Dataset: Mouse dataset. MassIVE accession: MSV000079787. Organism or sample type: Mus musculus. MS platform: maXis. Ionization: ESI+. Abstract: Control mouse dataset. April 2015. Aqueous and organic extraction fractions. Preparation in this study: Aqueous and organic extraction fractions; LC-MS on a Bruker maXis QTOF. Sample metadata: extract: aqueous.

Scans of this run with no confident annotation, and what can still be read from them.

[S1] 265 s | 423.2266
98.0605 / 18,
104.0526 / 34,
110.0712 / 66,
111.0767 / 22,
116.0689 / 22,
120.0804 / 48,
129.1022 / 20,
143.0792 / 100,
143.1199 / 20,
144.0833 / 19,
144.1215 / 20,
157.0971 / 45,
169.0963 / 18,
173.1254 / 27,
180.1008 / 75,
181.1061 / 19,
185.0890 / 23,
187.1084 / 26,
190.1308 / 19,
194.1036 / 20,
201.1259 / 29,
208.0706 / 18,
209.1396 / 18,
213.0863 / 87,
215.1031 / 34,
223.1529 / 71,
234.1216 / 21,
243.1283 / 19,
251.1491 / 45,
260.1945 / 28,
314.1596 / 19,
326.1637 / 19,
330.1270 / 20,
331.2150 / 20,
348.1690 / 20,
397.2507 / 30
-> Small ions: 120.0804 C8H10N+, 98.0605 C5H8NO+. Commonly read as 120.0804 (phenylalanine immonium), though other structures fit.

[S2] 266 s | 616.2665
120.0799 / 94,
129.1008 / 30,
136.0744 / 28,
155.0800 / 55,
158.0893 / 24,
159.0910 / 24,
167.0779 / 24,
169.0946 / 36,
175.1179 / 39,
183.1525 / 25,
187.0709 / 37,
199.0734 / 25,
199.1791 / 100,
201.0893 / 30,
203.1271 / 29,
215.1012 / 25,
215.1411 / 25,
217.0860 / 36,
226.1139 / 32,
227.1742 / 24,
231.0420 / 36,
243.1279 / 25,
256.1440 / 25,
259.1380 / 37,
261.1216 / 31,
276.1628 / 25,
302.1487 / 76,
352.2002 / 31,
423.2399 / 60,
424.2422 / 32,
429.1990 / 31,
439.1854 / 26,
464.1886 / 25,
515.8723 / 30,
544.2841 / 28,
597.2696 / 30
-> Small ions: 159.0910 C10H11N2+, 120.0799 C8H10N+. Commonly read as 159.0910 (tryptophan immonium), 120.0799 (phenylalanine immonium), though other structures fit.

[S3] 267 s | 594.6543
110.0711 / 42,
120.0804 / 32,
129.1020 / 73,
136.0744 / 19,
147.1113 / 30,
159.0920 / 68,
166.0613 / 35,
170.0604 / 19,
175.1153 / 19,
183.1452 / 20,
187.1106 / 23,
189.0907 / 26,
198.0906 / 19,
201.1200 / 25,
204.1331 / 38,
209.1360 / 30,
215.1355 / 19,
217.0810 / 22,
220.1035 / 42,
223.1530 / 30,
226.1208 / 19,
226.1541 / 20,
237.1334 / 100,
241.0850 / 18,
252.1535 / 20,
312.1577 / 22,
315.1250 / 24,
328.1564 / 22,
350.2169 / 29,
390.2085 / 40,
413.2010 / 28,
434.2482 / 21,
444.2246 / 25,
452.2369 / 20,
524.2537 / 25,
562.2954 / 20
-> Small ions: 147.1113 C6H15N2O2+, 120.0804 C8H10N+. Commonly read as 120.0804 (phenylalanine immonium), though other structures fit.

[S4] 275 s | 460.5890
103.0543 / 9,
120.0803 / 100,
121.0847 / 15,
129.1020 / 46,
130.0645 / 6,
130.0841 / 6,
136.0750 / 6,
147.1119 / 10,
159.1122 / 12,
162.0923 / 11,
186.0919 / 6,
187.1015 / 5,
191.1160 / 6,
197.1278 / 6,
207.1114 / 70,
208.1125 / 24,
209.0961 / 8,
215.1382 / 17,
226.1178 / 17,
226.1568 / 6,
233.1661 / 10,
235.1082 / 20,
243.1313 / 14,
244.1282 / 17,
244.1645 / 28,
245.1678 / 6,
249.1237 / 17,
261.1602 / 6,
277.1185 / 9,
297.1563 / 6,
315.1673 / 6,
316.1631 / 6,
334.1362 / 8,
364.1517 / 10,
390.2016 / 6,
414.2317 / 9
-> Small ions: 147.1119 C6H15N2O2+, 130.0645 C9H8N+, 120.0803 C8H10N+, 103.0543 C8H7+. Commonly read as 120.0803 (phenylalanine immonium), though other structures fit.

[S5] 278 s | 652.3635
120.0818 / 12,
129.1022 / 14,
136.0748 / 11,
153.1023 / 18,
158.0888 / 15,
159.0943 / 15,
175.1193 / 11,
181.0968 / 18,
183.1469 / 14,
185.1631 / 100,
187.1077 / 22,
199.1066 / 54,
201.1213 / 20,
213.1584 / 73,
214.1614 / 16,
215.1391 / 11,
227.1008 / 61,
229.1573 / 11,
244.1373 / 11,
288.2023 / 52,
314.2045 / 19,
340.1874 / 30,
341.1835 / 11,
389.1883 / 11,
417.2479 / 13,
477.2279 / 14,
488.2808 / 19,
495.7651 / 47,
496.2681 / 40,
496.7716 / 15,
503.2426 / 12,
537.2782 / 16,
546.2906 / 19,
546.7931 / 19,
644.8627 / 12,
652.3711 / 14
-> Small ions: 153.1023 C8H13N2O+.

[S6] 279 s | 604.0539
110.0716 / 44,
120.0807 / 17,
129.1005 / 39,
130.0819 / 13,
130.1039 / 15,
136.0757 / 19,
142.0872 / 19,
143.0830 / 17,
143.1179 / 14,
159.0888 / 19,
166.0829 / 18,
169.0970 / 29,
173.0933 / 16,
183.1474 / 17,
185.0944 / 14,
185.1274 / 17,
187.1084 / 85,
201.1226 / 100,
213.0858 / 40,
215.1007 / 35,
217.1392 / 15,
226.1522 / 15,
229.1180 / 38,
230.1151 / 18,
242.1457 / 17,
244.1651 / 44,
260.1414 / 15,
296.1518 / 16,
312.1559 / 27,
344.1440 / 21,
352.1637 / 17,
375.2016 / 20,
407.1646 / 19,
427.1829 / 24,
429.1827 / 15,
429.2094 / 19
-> Small ions: 143.1179 C7H15N2O+, 120.0807 C8H10N+. Commonly read as 120.0807 (phenylalanine immonium), though other structures fit.

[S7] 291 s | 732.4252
110.0717 / 18 (C5H8N3+),
120.0805 / 18 (C8H10N+),
129.1026 / 17,
157.0957 / 11,
167.0809 / 43 (C8H11N2O2+),
185.0907 / 51 (C8H13N2O3+),
186.0947 / 10,
201.1230 / 13 (C9H17N2O3+),
213.1601 / 20 (C11H21N2O2+),
214.1578 / 12 (C15H20N+),
219.1476 / 32 (C13H19N2O+),
245.1290 / 10 (C14H17N2O2+),
247.1412 / 28,
248.1517 / 13,
270.1783 / 20,
280.1656 / 73 (C14H22N3O3+),
298.1741 / 100 (C14H24N3O4+),
299.1757 / 30,
300.1898 / 12 (C14H26N3O4+),
314.1447 / 14,
369.2480 / 19,
397.2421 / 53,
398.2426 / 12,
403.2395 / 10,
413.2136 / 14,
431.2225 / 12 (C17H31N6O7+),
486.2888 / 81,
487.2955 / 22,
498.2958 / 10,
516.3123 / 14,
526.2980 / 15,
527.3126 / 11,
544.3088 / 17,
545.3170 / 10,
633.3613 / 11 (C31H49N6O8+),
643.3788 / 17 (C33H51N6O7+)
-> Tentative composition C36H58N7O9+. Estimated probability 0.69.

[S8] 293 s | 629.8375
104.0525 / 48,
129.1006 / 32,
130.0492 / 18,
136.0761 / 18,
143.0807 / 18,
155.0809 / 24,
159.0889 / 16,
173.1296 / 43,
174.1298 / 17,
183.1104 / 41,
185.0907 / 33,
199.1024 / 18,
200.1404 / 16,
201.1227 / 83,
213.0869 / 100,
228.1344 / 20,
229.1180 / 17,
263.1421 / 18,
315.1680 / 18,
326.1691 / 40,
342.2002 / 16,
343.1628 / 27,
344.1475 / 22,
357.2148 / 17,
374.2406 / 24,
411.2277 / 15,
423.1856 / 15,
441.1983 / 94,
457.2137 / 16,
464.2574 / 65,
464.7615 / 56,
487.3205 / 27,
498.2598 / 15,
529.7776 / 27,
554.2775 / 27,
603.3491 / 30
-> Small ions: 143.0807 C6H11N2O2+, 136.0761 C8H10NO+, 130.0492 C5H8NO3+. Commonly read as 136.0761 (tyrosine immonium), though other structures fit.

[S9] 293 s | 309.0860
180.0804 / 9 (C13H10N+),
204.0699 / 4,
205.0744 / 10 (C14H9N2+),
206.0832 / 30 (C14H10N2+•),
207.0883 / 12,
217.0745 / 5 (C15H9N2+),
221.0685 / 3,
234.0767 / 5,
235.0866 / 12 (C15H11N2O+),
245.0700 / 4 (C16H9N2O+),
263.0803 / 100 (C16H11N2O2+),
264.0866 / 13,
265.0847 / 3,
281.0899 / 12 (C16H13N2O3+),
291.0745 / 7 (C17H11N2O3+),
309.0836 / 7 (C17H13N2O4+ precursor)
-> [M+H]+ of C17H12N2O4, probably Flazin, O=C(O)c1cc2c([nH]c3ccccc32)c(-c2ccc(CO)o2)n1. Class: Harmala alkaloids. Estimated probability 0.80.
Ranked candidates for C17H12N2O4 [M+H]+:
80% Flazin, O=C(O)c1cc2c([nH]c3ccccc32)c(-c2ccc(CO)o2)n1
20% not listed

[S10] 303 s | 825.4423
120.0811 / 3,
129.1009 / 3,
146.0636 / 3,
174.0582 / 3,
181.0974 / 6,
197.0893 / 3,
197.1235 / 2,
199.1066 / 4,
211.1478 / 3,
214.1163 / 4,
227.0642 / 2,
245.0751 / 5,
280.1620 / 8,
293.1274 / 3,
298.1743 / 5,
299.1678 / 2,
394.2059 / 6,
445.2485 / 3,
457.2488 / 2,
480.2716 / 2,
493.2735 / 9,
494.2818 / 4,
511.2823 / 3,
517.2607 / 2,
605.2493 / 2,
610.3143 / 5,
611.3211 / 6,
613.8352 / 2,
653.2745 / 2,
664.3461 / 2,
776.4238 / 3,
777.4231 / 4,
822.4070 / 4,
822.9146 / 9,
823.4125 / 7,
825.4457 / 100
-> Small ions: 120.0811 C8H10N+. Commonly read as 120.0811 (phenylalanine immonium), though other structures fit.

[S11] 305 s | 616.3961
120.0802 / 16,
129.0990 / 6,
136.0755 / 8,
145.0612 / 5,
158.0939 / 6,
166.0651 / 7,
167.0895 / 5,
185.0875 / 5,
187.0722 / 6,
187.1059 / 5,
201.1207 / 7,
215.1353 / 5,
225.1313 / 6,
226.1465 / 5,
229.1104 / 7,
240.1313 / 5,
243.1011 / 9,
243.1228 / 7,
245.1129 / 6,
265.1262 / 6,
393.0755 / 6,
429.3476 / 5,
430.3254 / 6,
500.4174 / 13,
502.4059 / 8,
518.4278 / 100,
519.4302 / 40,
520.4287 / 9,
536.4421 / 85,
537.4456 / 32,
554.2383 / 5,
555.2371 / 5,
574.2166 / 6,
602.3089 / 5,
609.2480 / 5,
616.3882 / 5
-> Tentative composition C31H58N3O7S+. A better scan would help confirm this.

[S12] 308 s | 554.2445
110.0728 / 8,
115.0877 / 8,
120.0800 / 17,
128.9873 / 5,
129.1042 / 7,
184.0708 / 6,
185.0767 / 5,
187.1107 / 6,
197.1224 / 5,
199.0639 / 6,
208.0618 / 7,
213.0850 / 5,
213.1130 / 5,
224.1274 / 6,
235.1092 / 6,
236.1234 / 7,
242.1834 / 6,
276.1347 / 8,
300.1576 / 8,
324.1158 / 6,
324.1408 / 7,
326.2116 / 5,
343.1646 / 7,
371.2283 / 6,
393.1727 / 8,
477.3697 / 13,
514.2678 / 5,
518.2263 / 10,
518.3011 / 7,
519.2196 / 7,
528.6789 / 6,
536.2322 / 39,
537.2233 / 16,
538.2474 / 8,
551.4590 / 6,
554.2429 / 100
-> Neutral losses: H2O to 536.2322, 2 H2O to 518.2263. Small ions: 120.0800 C8H10N+. Commonly read as 120.0800 (phenylalanine immonium), though other structures fit.

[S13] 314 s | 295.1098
105.0703 / 11 (C8H9+),
107.0836 / 20,
120.0856 / 12,
124.0779 / 19,
125.0849 / 15,
130.0664 / 11,
134.0956 / 79 (C9H12N+),
135.1022 / 14 (C6H15O3+),
136.0772 / 13,
144.0800 / 12 (C10H10N+),
145.0556 / 9,
145.0879 / 100 (C10H11N+•),
146.0961 / 34 (C10H12N+),
147.0827 / 9 (C7H15OS+),
147.1170 / 9 (C11H15+),
149.0176 / 9,
149.0421 / 25 (C9H9S+),
158.0941 / 36,
163.9701 / 12,
164.0680 / 23,
167.1107 / 9,
171.1040 / 11 (C12H13N+•),
175.0567 / 15 (C11H11S+),
180.0981 / 10,
181.9804 / 14,
192.0832 / 36 (C11H14NS+),
208.9615 / 9,
210.1215 / 13,
211.1208 / 22 (C11H17NO3+•),
212.1248 / 11,
223.1446 / 9 (C12H19N2O2+),
224.1295 / 10,
225.1387 / 21,
226.1410 / 10,
285.1581 / 30,
295.1081 / 25 (C14H19N2O3S+ precursor)
-> Ion C14H19N2O3S+, likely [M+H]+ of C14H18N2O3S; structure open. A better scan would help confirm this. Estimated probability 0.91.

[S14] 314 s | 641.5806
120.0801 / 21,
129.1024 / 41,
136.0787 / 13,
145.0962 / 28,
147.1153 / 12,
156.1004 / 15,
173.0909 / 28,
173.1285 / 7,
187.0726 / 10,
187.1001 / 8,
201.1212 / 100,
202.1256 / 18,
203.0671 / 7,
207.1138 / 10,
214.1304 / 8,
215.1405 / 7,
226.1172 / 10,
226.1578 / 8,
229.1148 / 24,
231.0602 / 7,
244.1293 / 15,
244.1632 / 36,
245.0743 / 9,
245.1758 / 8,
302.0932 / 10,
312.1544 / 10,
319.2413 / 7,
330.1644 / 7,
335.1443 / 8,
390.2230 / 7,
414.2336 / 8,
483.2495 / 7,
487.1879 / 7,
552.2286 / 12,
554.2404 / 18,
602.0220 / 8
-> Small ions: 145.0962 C6H13N2O2+, 120.0801 C8H10N+. Commonly read as 120.0801 (phenylalanine immonium), though other structures fit.

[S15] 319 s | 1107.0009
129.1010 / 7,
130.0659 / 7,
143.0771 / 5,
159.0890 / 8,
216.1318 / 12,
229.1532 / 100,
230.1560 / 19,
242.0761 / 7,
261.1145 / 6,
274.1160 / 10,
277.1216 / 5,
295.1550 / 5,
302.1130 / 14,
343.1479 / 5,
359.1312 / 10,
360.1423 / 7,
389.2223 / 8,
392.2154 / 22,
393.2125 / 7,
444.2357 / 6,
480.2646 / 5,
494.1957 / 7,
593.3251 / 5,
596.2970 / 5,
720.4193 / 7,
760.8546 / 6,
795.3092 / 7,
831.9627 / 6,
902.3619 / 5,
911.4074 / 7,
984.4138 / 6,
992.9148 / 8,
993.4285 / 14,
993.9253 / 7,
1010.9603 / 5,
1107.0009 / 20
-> Tentative composition C72H132NO6+. Much of the strong signal is not assigned to this ion.

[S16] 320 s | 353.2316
101.0603 / 62 (C5H9O2+),
105.0707 / 55 (C8H9+),
107.0835 / 21,
109.0988 / 19,
111.0432 / 100 (C6H7O2+),
115.0571 / 21,
117.0750 / 30,
120.0787 / 57,
121.0645 / 33 (C8H9O+),
128.0615 / 20 (C10H8+•),
131.0863 / 53,
132.0889 / 19,
133.0998 / 27 (C10H13+),
135.0838 / 21,
142.0737 / 21,
143.0855 / 61 (C11H11+),
145.1007 / 65 (C11H13+),
147.1184 / 22,
149.0953 / 19 (C10H13O+),
155.0850 / 26 (C12H11+),
157.1012 / 77 (C12H13+),
158.1031 / 32,
163.0761 / 29 (C10H11O2+),
173.1331 / 40 (C13H17+),
175.1106 / 19 (C12H15O+),
181.0838 / 36,
183.1136 / 40,
185.0974 / 59,
189.1261 / 21 (C13H17O+),
189.1619 / 48 (C14H21+),
191.1442 / 23,
197.1286 / 27,
199.1448 / 21,
203.1039 / 23,
225.1277 / 18,
317.2138 / 24
-> [M+H]+ of C20H32O5, probably PGI2, CCCCCC(O)C=CC1C(O)CC2OC(=CCCCC(=O)O)CC21. Estimated probability 0.77.
Ranked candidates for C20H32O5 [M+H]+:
77% PGI2, CCCCCC(O)C=CC1C(O)CC2OC(=CCCCC(=O)O)CC21
23% not listed
